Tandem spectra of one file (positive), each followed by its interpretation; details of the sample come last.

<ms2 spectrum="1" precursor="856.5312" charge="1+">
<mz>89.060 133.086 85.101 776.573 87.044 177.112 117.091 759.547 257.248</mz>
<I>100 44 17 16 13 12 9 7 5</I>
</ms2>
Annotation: Tentatively CCCCCCCCCCCCOCCOCCOCCOCCOCCOCCOCCOCCOCCOCCOCCOCCOCCOS(=O)(=O)O or a related isomer (C38H78O17S, [M+NH4]+). Observed at 6.0 min.
Fragment ions: 759.547 C38H79O14+ | 257.248 C16H33O2+ | 177.112 C8H17O4+ | 133.086 C6H13O3+ | 117.091 C6H13O2+ | 89.060 C4H9O2+ | 87.044 C4H7O2+ | 85.101 C6H13+
Chance of each structure for C38H78O17S [M+NH4]+: CCCCCCCCCCCCOCCOCCOCCOCCOCCOCCOCCOCCOCCOCCOCCOCCOCCOS(=O)(=O)O: 0.53 | none of these: 0.47

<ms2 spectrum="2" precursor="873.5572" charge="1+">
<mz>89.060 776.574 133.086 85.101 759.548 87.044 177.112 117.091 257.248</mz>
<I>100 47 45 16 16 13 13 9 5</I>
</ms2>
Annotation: Small ions: 133.086 C6H13O3+, 117.091 C6H13O2+, 89.060 C4H9O2+, 87.044 C4H7O2+, 85.101 C6H13+. Observed at 6.0 min.

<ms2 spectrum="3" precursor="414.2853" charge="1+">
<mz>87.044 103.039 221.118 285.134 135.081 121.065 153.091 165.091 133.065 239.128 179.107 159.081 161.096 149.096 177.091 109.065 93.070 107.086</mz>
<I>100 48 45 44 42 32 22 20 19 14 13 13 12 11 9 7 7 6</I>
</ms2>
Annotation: Likely formula C22H36O6 ([M+NH4]+, ion C22H40NO6+). Observed at 6.1 min.
Fragment ions: 285.134 C14H21O6+ | 239.128 C13H19O4+ | 221.118 C13H17O3+ | 179.107 C11H15O2+ | 177.091 C11H13O2+ | 165.091 C10H13O2+ | 161.096 C11H13O+ | 159.081 C11H11O+ | 153.091 C9H13O2+ | 149.096 C10H13O+ | 135.081 C9H11O+ | 133.065 C9H9O+ | 121.065 C8H9O+ | 109.065 C7H9O+ | 107.086 C8H11+ | 103.039 C4H7O3+ | 93.070 C7H9+ | 87.044 C4H7O2+
Chance of each structure for C22H36O6 [M+NH4]+: CC(C)(C)CC(C)(C)c1ccc(OCCOCCOCCOCC(=O)O)cc1 (in silico): 0.11 | 2-[2-[2-[2-(4-octylphenoxy)ethoxy]ethoxy]ethoxy]acetic acid, CCCCCCCCc1ccc(OCCOCCOCCOCC(=O)O)cc1: 0.08 | CCCCCC(C)(C)c1ccc(OCCOCCOCCOCC(=O)O)cc1: 0.05 | none of these: 0.76

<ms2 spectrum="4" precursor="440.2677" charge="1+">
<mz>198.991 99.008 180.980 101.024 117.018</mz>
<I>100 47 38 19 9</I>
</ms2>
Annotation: Tentatively Docusate, CCCCC(CC)COC(=O)CC(C(=O)OCC(CC)CCCC)S(=O)(=O)O (C20H38O7S, [M+NH4]+). Observed at 6.1 min.
Fragment ions: 198.991 C4H7O7S+ | 180.980 C4H5O6S+ | 117.018 C4H5O4+ | 101.024 C4H5O3+ | 99.008 C4H3O3+
Chance of each structure for C20H38O7S [M+NH4]+: Docusate, CCCCC(CC)COC(=O)CC(C(=O)OCC(CC)CCCC)S(=O)(=O)O: 0.65 | 1,4-di(octan-3-yloxy)-1,4-dioxobutane-2-sulfonic acid, CCCCCC(CC)OC(=O)CC(C(=O)OC(CC)CCCCC)S(=O)(=O)O: 0.04 | 1,4-dioctoxy-1,4-dioxobutane-2-sulfonic acid, CCCCCCCCOC(=O)CC(C(=O)OCCCCCCCC)S(=O)(=O)O: 0.03 | none of these: 0.28

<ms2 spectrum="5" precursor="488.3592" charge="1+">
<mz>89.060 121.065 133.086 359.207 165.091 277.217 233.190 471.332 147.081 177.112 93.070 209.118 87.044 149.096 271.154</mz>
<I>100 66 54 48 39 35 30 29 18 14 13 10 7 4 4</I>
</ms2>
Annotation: Likely CC(C)(C)CC(C)(C)c1ccc(OCCOCCOCCOCCOCCOCCO)cc1 (C26H46O7, [M+NH4]+). Observed at 6.0 min.
Fragment ions: 471.332 C26H47O7+ | 359.207 C18H31O7+ (*c1ccc(OCCOCCOCCOCCOCCOCCO)cc1) | 271.154 C14H23O5+ | 233.190 C16H25O+ (*CCOc1ccc(C(C)(C)CC(C)(C)C)cc1) | 209.118 C12H17O3+ | 165.091 C10H13O2+ | 149.096 C10H13O+ | 147.081 C10H11O+ | 121.065 C8H9O+ | 93.070 C7H9+ | 87.044 C4H7O2+
Chance of each structure for C26H46O7 [M+NH4]+: CC(C)(C)CC(C)(C)c1ccc(OCCOCCOCCOCCOCCOCCO)cc1: 0.78 | none of these: 0.22

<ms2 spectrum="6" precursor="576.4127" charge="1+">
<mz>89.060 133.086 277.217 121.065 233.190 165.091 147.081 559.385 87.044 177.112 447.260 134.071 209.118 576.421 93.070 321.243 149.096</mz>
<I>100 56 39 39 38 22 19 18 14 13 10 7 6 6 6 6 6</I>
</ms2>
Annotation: Tentatively Anapoe-X-114, CC(C)(C)CC(C)(C)c1ccc(OCCOCCOCCOCCOCCOCCOCCOCCO)cc1 (C30H54O9, [M+NH4]+). Observed at 6.0 min.
Fragment ions: 559.385 C30H55O9+ | 447.260 C22H39O9+ | 277.217 C18H29O2+ | 233.190 C16H25O+ | 209.118 C12H17O3+ | 177.112 C8H17O4+ | 165.091 C10H13O2+ | 149.096 C10H13O+ | 147.081 C10H11O+ | 133.086 C6H13O3+ | 121.065 C8H9O+ | 93.070 C7H9+ | 89.060 C4H9O2+ | 87.044 C4H7O2+
Chance of each structure for C30H54O9 [M+NH4]+: Anapoe-X-114, CC(C)(C)CC(C)(C)c1ccc(OCCOCCOCCOCCOCCOCCOCCOCCO)cc1: 0.52 | CCCCCCCCc1ccc(OCCOCCOCCOCCOCCOCCOCCOCCO)cc1: 0.11 | none of these: 0.37

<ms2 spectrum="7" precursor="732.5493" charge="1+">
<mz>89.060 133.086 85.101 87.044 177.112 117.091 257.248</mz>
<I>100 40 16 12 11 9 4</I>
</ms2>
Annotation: Tentatively CCCCCCCCCCCCOCCOCCOCCOCCOCCOCCOCCOCCOCCOCCOCCOCCO or a related isomer (C36H74O13, [M+NH4]+). Observed at 6.0 min.
Fragment ions: 257.248 C16H33O2+ | 177.112 C8H17O4+ | 133.086 C6H13O3+ | 117.091 C6H13O2+ | 89.060 C4H9O2+ | 87.044 C4H7O2+ | 85.101 C6H13+
Chance of each structure for C36H74O13 [M+NH4]+: CCCCCCCCCCCCOCCOCCOCCOCCOCCOCCOCCOCCOCCOCCOCCOCCO: 0.55 | none of these: 0.45

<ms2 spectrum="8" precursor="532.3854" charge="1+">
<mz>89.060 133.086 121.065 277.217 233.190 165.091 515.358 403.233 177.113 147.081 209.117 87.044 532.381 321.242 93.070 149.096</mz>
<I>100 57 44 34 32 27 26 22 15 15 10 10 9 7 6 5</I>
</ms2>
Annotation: Likely CC(C)(C)CC(C)(C)c1ccc(OCCOCCOCCOCCOCCOCCOCCO)cc1 (C28H50O8, [M+NH4]+). Class: Benzene and substituted derivatives. Observed at 6.0 min.
Fragment ions: 532.381 C28H54NO8+ (precursor) | 515.358 C28H51O8+ | 403.233 C20H35O8+ (*c1ccc(OCCOCCOCCOCCOCCOCCOCCO)cc1) | 277.217 C18H29O2+ (*CCOCCOc1ccc(C(C)(C)CC(C)(C)C)cc1) | 233.190 C16H25O+ (*CCOc1ccc(C(C)(C)CC(C)(C)C)cc1) | 209.117 C12H17O3+ | 165.091 C10H13O2+ | 149.096 C10H13O+ | 147.081 C10H11O+ | 121.065 C8H9O+ | 93.070 C7H9+ | 87.044 C4H7O2+
Chance of each structure for C28H50O8 [M+NH4]+: CC(C)(C)CC(C)(C)c1ccc(OCCOCCOCCOCCOCCOCCOCCO)cc1: 0.74 | none of these: 0.26

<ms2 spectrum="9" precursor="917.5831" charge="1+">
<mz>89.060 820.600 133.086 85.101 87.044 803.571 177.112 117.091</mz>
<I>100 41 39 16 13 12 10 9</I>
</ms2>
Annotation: Tentative composition C40H89N2O18S+. This ion alone may not settle the call. Observed at 6.0 min.
Fragment ions: 803.571 C39H83N2O12S+ | 177.112 C8H17O4+ | 133.086 C6H13O3+ | 117.091 C6H13O2+ | 89.060 C4H9O2+ | 87.044 C4H7O2+ | 85.101 C6H13+

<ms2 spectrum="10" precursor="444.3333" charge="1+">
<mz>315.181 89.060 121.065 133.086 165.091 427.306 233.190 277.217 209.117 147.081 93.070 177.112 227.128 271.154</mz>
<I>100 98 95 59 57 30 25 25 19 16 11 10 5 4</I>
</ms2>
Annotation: Likely CC(C)(C)CC(C)(C)c1ccc(OCCOCCOCCOCCOCCO)cc1 (C24H42O6, [M+NH4]+). Class: Benzene and substituted derivatives. Observed at 6.0 min.
Fragment ions: 427.306 C24H43O6+ | 315.181 C16H27O6+ (*c1ccc(OCCOCCOCCOCCOCCO)cc1) | 271.154 C14H23O5+ | 233.190 C16H25O+ (*CCOc1ccc(C(C)(C)CC(C)(C)C)cc1) | 227.128 C12H19O4+ | 209.117 C12H17O3+ | 165.091 C10H13O2+ | 147.081 C10H11O+ | 121.065 C8H9O+ | 93.070 C7H9+
Chance of each structure for C24H42O6 [M+NH4]+: CC(C)(C)CC(C)(C)c1ccc(OCCOCCOCCOCCOCCO)cc1: 0.76 | none of these: 0.24

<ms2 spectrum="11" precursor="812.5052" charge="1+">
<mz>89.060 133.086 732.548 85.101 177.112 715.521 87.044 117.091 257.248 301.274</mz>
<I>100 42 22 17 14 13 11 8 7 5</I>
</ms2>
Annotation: Tentatively CCCCCCCCCCCCOCCOCCOCCOCCOCCOCCOCCOCCOCCOCCOCCOCCOS(=O)(=O)O or a related isomer (C36H74O16S, [M+NH4]+). Observed at 6.0 min.
Fragment ions: 715.521 C36H75O13+ | 301.274 C18H37O3+ | 257.248 C16H33O2+ | 177.112 C8H17O4+ | 133.086 C6H13O3+ | 117.091 C6H13O2+ | 89.060 C4H9O2+ | 87.044 C4H7O2+ | 85.101 C6H13+
Chance of each structure for C36H74O16S [M+NH4]+: CCCCCCCCCCCCOCCOCCOCCOCCOCCOCCOCCOCCOCCOCCOCCOCCOS(=O)(=O)O: 0.55 | none of these: 0.45

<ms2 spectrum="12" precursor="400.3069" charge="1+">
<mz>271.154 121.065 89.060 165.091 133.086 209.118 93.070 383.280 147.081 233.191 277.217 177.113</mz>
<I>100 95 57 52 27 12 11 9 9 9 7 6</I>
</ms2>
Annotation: Likely Triton X-45(n=4), CC(C)(C)CC(C)(C)c1ccc(OCCOCCOCCOCCO)cc1 (C22H38O5, [M+NH4]+). Observed at 6.0 min.
Fragment ions: 383.280 C22H39O5+ | 271.154 C14H23O5+ (*c1ccc(OCCOCCOCCOCCO)cc1) | 209.118 C12H17O3+ | 165.091 C10H13O2+ | 147.081 C10H11O+ | 121.065 C8H9O+ | 93.070 C7H9+
Chance of each structure for C22H38O5 [M+NH4]+: Triton X-45(n=4), CC(C)(C)CC(C)(C)c1ccc(OCCOCCOCCOCCO)cc1: 0.79 | none of these: 0.21

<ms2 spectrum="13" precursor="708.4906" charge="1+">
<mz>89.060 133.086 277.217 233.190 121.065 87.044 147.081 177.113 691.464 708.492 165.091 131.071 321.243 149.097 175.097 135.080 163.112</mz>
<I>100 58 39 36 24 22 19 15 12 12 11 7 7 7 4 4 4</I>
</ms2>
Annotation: Tentatively Octoxynol-11, CC(C)(C)CC(C)(C)c1ccc(OCCOCCOCCOCCOCCOCCOCCOCCOCCOCCOCCO)cc1 (C36H66O12, [M+NH4]+). Observed at 6.0 min.
Fragment ions: 708.492 C36H70NO12+ (precursor) | 691.464 C36H67O12+ | 321.243 C20H33O3+ | 277.217 C18H29O2+ | 233.190 C16H25O+ | 177.113 C8H17O4+ | 175.097 C8H15O4+ | 165.091 C10H13O2+ | 163.112 C11H15O+ | 149.097 C10H13O+ | 147.081 C10H11O+ | 135.080 C9H11O+ | 133.086 C6H13O3+ | 131.071 C6H11O3+ | 121.065 C8H9O+ | 89.060 C4H9O2+ | 87.044 C4H7O2+
Chance of each structure for C36H66O12 [M+NH4]+: Octoxynol-11, CC(C)(C)CC(C)(C)c1ccc(OCCOCCOCCOCCOCCOCCOCCOCCOCCOCCOCCO)cc1: 0.58 | CCCCCCCCc1ccc(OCCOCCOCCOCCOCCOCCOCCOCCOCCOCCOCCO)cc1: 0.08 | none of these: 0.34

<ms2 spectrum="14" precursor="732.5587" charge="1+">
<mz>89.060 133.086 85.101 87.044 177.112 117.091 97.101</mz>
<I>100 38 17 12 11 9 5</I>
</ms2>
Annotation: Small ions: 133.086 C6H13O3+, 117.091 C6H13O2+, 89.060 C4H9O2+, 87.044 C4H7O2+, 85.101 C6H13+. Observed at 6.0 min.

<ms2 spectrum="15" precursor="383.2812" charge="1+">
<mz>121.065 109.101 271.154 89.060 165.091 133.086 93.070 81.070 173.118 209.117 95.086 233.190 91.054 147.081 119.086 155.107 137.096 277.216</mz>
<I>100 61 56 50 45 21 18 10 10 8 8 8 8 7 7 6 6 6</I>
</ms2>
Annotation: Tentatively Triton X-45(n=4), CC(C)(C)CC(C)(C)c1ccc(OCCOCCOCCOCCO)cc1 (C22H38O5, [M+H]+). Class: Benzene and substituted derivatives. A better scan would help confirm this. Observed at 6.1 min.
Fragment ions: 277.216 C18H29O2+ | 271.154 C14H23O5+ | 233.190 C16H25O+ | 209.117 C12H17O3+ | 173.118 C9H17O3+ | 165.091 C10H13O2+ | 155.107 C9H15O2+ | 147.081 C10H11O+ | 137.096 C9H13O+ | 121.065 C8H9O+ | 119.086 C9H11+ | 109.101 C8H13+ | 95.086 C7H11+ | 93.070 C7H9+ | 91.054 C7H7+ | 81.070 C6H9+
Chance of each structure for C22H38O5 [M+H]+: Triton X-45(n=4), CC(C)(C)CC(C)(C)c1ccc(OCCOCCOCCOCCO)cc1: 0.69 | none of these: 0.31

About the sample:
Source given for the study: Homo sapiens
MS platform: Q Exactive
Sample: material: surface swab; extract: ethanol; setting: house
Title: Homechem LCMS data
